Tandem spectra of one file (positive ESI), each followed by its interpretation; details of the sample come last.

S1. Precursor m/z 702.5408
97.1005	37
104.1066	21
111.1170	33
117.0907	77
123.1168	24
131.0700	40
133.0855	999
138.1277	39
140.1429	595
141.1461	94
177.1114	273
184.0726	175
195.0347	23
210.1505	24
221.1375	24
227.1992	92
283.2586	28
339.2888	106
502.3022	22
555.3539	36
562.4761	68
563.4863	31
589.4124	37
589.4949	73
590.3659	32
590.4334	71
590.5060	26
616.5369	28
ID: Candidate ion formulas, none certain: C39H77NO7P+, score 0.68. Top candidate: [M+H]+ of C39H76NO7P. If C39H77NO7P+: main product ions: 589.4949 C34H70O5P+, 339.2888 C21H39O3+, 227.1992 C14H27O2+, 184.0726 C5H15NO4P+, 140.1429 C9H18N+, 131.0700 C6H11O3+, 117.0907 C6H13O2+. RT 1243 s.

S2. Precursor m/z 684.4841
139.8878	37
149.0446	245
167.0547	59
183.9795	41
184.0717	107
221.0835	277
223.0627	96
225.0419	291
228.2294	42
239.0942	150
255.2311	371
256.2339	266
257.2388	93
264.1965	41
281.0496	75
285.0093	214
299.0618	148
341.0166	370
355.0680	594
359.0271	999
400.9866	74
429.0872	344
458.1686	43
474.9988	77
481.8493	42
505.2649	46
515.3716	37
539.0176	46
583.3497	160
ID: Likely siloxane background ion. (p = 0.95). RT 1233 s.

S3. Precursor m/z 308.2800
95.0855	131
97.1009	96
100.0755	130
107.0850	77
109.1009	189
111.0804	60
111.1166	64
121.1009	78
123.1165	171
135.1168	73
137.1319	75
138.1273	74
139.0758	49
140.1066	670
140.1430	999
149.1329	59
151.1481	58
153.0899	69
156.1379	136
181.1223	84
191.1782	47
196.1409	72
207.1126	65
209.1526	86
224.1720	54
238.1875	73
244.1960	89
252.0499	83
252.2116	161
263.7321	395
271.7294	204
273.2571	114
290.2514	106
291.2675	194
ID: Low-mass fragments fit 107.0850 C8H11+, 97.1009 C7H13+, 95.0855 C7H11+. RT 1252 s.

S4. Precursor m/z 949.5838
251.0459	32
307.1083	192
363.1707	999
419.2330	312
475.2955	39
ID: Ion formula probably C56H87O8P2+. (p = 0.68). RT 1224 s.
Chance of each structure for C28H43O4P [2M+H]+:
bis(2,4-ditert-butylphenyl) hydrogen phosphate, CC(C)(C)c1ccc(OP(=O)(O)Oc2ccc(C(C)(C)C)cc2C(C)(C)C)c(C(C)(C)C)c1 30%
other 70%

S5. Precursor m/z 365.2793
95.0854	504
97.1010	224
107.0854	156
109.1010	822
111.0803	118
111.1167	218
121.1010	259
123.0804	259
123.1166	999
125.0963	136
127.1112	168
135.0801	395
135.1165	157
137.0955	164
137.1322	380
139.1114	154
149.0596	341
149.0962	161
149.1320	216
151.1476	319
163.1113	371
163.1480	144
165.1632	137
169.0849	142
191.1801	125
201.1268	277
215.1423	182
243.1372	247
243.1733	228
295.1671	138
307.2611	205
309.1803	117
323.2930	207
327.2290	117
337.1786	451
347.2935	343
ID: Candidate ion formulas, none certain: C21H37N2O3+, score 0.14. Low-mass fragments fit 165.1632 C12H21+, 163.1480 C12H19+, 151.1476 C11H19+, 149.1320 C11H17+, 149.0962 C10H13O+, 137.1322 C10H17+, 135.1165 C10H15+, 125.0963 C8H13O+, 123.1166 C9H15+, 121.1010 C9H13+, 111.1167 C8H15+, 109.1010 C8H13+, 107.0854 C8H11+, 97.1010 C7H13+, 95.0854 C7H11+. RT 1258 s.

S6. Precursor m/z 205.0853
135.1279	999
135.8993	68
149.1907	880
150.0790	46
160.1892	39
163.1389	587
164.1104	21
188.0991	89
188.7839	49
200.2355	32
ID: Ion formula C12H13O3+; adduct and structure open. This scan alone may not settle the call. Some main peaks are unassigned, so the spectrum may be mixed. RT 1208 s.

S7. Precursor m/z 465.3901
140.1431	27
223.1296	24
241.1402	959	C8H21N2O6+
353.2651	999	C16H37N2O6+ (C8H16 lost)
465.3906	271	C24H53N2O6+ (precursor)
ID: Ion formula probably C24H53N2O6+. Another ion of the same compound would help confirm this. (p = 0.55). RT 1207 s.

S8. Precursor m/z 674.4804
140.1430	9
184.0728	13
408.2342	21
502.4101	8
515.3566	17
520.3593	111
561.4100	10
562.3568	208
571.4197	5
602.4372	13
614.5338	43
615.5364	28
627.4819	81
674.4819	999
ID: Candidate ion formulas, none certain: C36H68NO10+, score 0.16. RT 1210 s.

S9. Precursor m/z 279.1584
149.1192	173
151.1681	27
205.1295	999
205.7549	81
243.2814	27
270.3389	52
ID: Ion formula C16H23O4+; adduct and structure open. This scan alone may not settle the call. Some main peaks are unassigned, so the spectrum may be mixed. RT 1226 s.

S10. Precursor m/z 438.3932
95.0856	105	C7H11+
109.1010	105	C8H13+
111.1168	84	C8H15+
112.9995	52
116.1068	76
121.1009	50	C9H13+
123.1167	134	C9H15+
135.1167	99	C10H15+
137.1323	48	C10H17+
147.1165	64	C11H15+
149.0594	110	C9H9O2+
149.1327	61	C11H17+
150.0615	53
151.1471	47	C11H19+
163.1480	43	C12H19+
175.1474	50	C13H19+
179.1787	77	C13H23+
189.1627	36
203.1792	71	C15H23+
205.1948	74	C15H25+
215.1782	41	C16H23+
219.2107	47	C16H27+
233.2270	48	C17H29+
243.2110	32
255.2125	41
257.2260	132
259.2087	36
273.2208	191
274.1790	171
285.2576	88
367.3351	615	C27H43+ (H9NO3 lost)
378.2408	100
385.3455	999	C27H45O+ (2 H2O + NH3 lost)
402.3470	47
420.3497	35
420.3839	42	C27H50NO2+ (H2O lost)
ID: Ion formula probably C27H52NO3+. (p = 0.78). RT 1256 s.
Chance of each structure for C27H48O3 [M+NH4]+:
Cholestane-3,5,6-triol, CC(C)CCCC(C)C1CCC2C3CC(O)C4(O)CC(O)CCC4(C)C3CCC12C 9%
5beta-cholestane-3alpha,7alpha,12alpha-triol, CC(C)CCCC(C)C1CCC2C3C(O)CC4CC(O)CCC4(C)C3CC(O)C12C 4%
other 87%

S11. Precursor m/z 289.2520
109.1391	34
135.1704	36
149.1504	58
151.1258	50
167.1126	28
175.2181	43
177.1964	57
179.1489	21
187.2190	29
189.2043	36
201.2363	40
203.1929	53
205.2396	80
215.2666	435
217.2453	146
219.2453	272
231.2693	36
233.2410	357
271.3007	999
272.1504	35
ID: Ion formula C20H33O+; adduct and structure open. This scan alone may not settle the call. Some main peaks are unassigned, so the spectrum may be mixed. RT 1200 s.

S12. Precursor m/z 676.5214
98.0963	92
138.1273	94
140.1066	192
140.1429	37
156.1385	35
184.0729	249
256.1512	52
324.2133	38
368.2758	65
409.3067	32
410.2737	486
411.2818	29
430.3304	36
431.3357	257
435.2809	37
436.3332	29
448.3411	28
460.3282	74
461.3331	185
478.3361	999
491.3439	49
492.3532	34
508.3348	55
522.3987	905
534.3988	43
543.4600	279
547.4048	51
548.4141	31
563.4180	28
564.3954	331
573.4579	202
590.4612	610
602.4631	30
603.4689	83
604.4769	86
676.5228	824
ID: Low-mass fragments fit 138.1273 C9H16N+, 98.0963 C6H12N+. RT 1259 s.

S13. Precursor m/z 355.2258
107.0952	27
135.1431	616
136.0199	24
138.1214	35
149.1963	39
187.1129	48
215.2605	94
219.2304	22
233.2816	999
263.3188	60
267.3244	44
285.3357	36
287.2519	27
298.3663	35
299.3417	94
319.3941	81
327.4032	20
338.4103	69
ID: Ion formula probably C23H31O3+. This scan alone may not settle the call. Some main peaks are unassigned, so the spectrum may be mixed. RT 1204 s.

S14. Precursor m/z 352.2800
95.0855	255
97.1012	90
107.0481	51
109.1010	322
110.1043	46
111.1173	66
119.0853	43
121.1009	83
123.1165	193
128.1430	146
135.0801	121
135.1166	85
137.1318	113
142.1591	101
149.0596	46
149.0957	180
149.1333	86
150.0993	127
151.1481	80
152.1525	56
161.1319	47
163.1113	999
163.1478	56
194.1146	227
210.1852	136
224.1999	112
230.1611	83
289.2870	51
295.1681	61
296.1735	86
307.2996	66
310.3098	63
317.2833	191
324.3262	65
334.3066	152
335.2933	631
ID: Low-mass fragments fit 163.1478 C12H19+, 151.1481 C11H19+, 142.1591 C9H20N+, 137.1318 C10H17+, 135.1166 C10H15+, 128.1430 C8H18N+, 123.1165 C9H15+, 121.1009 C9H13+, 111.1173 C8H15+, 109.1010 C8H13+, 97.1012 C7H13+, 95.0855 C7H11+. RT 1255 s.

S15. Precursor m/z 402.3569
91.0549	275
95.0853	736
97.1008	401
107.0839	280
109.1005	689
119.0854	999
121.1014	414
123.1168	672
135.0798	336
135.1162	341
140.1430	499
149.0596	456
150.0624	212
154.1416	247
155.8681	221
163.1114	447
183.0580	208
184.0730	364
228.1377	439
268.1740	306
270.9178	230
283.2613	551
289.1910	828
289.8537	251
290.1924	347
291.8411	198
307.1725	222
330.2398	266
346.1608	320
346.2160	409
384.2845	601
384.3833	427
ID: Low-mass fragments fit 140.1430 C9H18N+, 135.1162 C10H15+, 123.1168 C9H15+, 121.1014 C9H13+, 119.0854 C9H11+, 109.1005 C8H13+, 97.1008 C7H13+, 95.0853 C7H11+, 91.0549 C7H7+. Often a marker: 91.0549 (benzyl or tropylium); isomers are possible. RT 1203 s.

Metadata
Organism or sample type: Homo sapiens
Acquired on: LTQ Orbitrap Velos
Study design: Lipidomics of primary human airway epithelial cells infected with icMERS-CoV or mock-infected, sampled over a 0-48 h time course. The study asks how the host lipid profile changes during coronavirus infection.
This injection: material: primary human airway epithelial cells; method: lipidomics LC-MS/MS positive mode, HSS T3 column, LTQ Orbitrap Velos; time: 0 h; treatment: mock infection
Title: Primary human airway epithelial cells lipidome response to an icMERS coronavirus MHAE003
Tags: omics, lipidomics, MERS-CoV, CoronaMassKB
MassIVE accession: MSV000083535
